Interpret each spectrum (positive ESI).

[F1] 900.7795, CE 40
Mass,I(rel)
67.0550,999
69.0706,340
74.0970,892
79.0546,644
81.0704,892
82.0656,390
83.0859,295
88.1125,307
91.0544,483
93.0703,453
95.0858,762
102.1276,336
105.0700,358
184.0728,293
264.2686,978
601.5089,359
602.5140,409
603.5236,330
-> Best ion formula, uncertain: C57H104NO6+. The selected precursor is its M+2 isotope peak. Confidence 0.61. The spectrum may be mixed. It comes off at 943 s.

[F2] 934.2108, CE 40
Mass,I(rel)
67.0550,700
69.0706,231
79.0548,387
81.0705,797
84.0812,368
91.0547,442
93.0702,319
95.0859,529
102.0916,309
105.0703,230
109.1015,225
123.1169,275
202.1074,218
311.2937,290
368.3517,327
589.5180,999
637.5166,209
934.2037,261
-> By mass alone: 95.0859 C7H11+, 81.0705 C6H9+, 67.0550 C5H7+. No confident formula. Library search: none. It comes off at 943 s.

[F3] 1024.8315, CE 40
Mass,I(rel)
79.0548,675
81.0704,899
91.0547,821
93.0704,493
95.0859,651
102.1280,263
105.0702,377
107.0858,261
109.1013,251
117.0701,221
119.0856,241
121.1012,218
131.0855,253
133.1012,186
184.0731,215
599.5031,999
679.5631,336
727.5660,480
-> Fragments: 599.5031 C39H67O4+, 91.0547 C7H7+, 81.0704 C6H9+. Best ion formula, uncertain: C67H110NO6+. Confidence 0.83. It comes off at 945 s.

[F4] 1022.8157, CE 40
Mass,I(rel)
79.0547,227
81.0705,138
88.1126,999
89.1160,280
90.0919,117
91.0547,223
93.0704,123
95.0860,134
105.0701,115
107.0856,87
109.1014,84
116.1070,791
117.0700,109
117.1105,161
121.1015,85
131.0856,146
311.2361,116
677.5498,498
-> Assigned ions: 677.5498 C45H73O4+, 131.0856 C10H11+, 91.0547 C7H7+, 79.0547 C6H7+. Best ion formula, uncertain: C67H108NO6+. Confidence 0.58. It comes off at 945 s.

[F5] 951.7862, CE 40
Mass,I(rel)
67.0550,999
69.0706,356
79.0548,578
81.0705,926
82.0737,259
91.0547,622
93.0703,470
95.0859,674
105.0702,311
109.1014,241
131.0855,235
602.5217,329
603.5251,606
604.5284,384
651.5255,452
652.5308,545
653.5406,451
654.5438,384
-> By mass alone: 95.0859 C7H11+, 81.0705 C6H9+, 67.0550 C5H7+. No confident formula. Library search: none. The spectrum may be mixed. It comes off at 945 s.

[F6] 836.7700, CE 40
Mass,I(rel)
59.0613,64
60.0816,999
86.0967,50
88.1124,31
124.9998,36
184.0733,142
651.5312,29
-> Best ion formula, uncertain: C52H102NO6+. This scan alone may not settle the call. Confidence 0.79. It comes off at 947 s.

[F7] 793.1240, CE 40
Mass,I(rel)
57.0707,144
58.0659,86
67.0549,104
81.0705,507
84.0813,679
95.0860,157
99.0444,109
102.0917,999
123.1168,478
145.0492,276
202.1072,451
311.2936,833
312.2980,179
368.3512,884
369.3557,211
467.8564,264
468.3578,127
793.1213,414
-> By mass alone: 123.1168 C9H15+, 84.0813 C5H10N+, 81.0705 C6H9+. Possible markers: 84.0813 (lysine or pipecolate immonium). No confident formula. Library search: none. It comes off at 947 s.

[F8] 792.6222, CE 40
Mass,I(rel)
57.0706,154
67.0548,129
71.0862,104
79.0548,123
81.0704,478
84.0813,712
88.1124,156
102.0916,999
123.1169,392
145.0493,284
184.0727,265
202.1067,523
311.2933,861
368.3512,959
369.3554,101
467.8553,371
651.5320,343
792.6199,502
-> By mass alone: 123.1169 C9H15+, 84.0813 C5H10N+, 81.0704 C6H9+. Possible markers: 84.0813 (lysine or pipecolate immonium). No confident formula. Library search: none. It comes off at 947 s.

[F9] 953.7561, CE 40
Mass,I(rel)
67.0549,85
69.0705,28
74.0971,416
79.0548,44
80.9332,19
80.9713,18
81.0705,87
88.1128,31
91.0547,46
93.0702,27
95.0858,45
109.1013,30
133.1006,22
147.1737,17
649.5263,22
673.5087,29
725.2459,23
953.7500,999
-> By mass alone: 81.0705 C6H9+, 74.0971 C4H12N+, 67.0549 C5H7+. No confident formula. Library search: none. It comes off at 948 s.

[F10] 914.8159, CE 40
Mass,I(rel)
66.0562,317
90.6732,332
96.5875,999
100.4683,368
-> Best ion formula, uncertain: C58H108NO6+. This scan alone may not settle the call. Much of the strong signal is not assigned to this ion. It comes off at 949 s.

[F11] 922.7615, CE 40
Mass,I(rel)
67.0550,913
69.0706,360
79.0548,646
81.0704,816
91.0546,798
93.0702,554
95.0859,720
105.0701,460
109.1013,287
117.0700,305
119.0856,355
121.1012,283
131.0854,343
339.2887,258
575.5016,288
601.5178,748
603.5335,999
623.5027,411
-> By mass alone: 91.0546 C7H7+, 81.0704 C6H9+, 67.0550 C5H7+. Possible markers: 91.0546 (benzyl or tropylium). No confident formula. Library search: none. The spectrum may be mixed. It comes off at 949 s.

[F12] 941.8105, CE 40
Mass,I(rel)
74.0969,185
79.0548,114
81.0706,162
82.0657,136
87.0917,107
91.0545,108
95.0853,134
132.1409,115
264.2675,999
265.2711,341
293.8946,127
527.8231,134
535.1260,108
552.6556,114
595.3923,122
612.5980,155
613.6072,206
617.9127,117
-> By mass alone: 82.0657 C5H8N+, 81.0706 C6H9+, 74.0969 C4H12N+. No confident formula. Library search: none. The spectrum may be mixed. It comes off at 951 s.

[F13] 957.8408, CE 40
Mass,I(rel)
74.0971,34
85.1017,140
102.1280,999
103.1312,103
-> By mass alone: 102.1280 C6H16N+, 85.1017 C6H13+. No confident formula. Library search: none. The spectrum may be mixed. It comes off at 951 s.

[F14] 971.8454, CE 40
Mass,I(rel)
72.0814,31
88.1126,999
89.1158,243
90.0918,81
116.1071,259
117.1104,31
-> By mass alone: 90.0918 C4H12NO+, 88.1126 C5H14N+. No confident formula. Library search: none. The spectrum may be mixed. It comes off at 951 s.

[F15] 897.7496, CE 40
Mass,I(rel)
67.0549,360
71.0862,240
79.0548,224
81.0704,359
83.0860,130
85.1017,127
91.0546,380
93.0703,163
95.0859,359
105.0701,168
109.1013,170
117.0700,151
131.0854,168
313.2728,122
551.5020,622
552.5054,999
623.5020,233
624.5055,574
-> Best ion formula, uncertain: C55H102NaO7+. This spectrum alone may not be enough to confirm it. Confidence 0.51. The spectrum may be mixed. It comes off at 954 s.

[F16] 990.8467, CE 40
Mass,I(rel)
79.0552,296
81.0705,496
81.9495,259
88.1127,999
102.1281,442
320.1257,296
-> Assigned ions: 81.0705 C6H9+, 79.0552 C6H7+. Best ion formula, uncertain: C64H112NO6+. Confidence 0.72. It comes off at 955 s.

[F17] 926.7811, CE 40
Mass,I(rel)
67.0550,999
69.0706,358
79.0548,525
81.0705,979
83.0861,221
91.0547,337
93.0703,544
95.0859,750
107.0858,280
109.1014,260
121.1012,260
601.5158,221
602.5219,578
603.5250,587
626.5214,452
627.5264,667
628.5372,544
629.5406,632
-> By mass alone: 95.0859 C7H11+, 81.0705 C6H9+, 67.0550 C5H7+. No confident formula. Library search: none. The spectrum may be mixed. It comes off at 955 s.

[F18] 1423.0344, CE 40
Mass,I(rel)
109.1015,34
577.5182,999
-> Ion formula C77H150NO17P2+; adduct and structure open. Much of the strong signal is not assigned to this ion. It comes off at 955 s.

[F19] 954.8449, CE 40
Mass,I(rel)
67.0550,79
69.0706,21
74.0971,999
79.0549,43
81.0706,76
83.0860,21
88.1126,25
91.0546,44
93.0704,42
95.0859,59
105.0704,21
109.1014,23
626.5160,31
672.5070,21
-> Best ion formula, uncertain: C59H113NNaO6+. This ion alone may not settle the call. Confidence 0.60. It comes off at 955 s.

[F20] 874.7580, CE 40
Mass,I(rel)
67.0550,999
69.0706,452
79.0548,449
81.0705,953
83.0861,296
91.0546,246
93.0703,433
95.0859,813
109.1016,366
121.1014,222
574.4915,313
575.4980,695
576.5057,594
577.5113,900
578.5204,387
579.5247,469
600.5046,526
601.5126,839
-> By mass alone: 95.0859 C7H11+, 81.0705 C6H9+, 67.0550 C5H7+. No confident formula. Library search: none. The spectrum may be mixed. It comes off at 955 s.

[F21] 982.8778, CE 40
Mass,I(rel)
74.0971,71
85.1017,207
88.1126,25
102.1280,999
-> Best ion formula, uncertain: C63H116NO6+. This spectrum alone may not be enough to confirm it. Confidence 0.77. It comes off at 956 s.

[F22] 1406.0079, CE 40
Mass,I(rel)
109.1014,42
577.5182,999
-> Ion formula C77H147O17P2+; adduct and structure open. Much of the strong signal is not assigned to this ion. It comes off at 958 s.

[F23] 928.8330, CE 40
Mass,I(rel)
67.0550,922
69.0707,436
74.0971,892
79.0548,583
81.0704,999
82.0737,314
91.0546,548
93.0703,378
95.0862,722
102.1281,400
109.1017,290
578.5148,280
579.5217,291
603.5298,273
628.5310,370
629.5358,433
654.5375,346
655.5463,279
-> Fragment formulas: 95.0862 C7H11+, 91.0546 C7H7+, 81.0704 C6H9+, 79.0548 C6H7+, 69.0707 C5H9+, 67.0550 C5H7+. Best ion formula, uncertain: C59H110NO6+. Confidence 0.77. It comes off at 959 s.

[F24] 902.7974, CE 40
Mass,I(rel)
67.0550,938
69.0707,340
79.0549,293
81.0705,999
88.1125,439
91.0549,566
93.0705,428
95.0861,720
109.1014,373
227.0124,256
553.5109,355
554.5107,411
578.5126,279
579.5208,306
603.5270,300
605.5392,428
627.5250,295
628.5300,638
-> By mass alone: 95.0861 C7H11+, 81.0705 C6H9+, 67.0550 C5H7+. No confident formula. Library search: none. The spectrum may be mixed. It comes off at 959 s.

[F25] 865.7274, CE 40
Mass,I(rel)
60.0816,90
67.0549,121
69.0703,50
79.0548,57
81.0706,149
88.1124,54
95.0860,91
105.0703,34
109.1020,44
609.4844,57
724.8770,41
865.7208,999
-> By mass alone: 95.0860 C7H11+, 81.0706 C6H9+, 67.0549 C5H7+. No confident formula. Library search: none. It comes off at 959 s.

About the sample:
Source: Mus musculus
Acquired on: Thermo Q Exactive Plus Orbitrap
Study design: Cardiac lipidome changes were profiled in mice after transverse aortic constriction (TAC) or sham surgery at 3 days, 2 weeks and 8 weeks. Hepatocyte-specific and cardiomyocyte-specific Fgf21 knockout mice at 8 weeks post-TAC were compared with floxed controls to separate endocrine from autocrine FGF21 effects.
Material: heart
Treatment: transverse aortic constriction
Method: positive ion mode, reversed phase C18
Time: 2 weeks post-surgery
Genotype: Fgf21 floxed control (wild type)
Data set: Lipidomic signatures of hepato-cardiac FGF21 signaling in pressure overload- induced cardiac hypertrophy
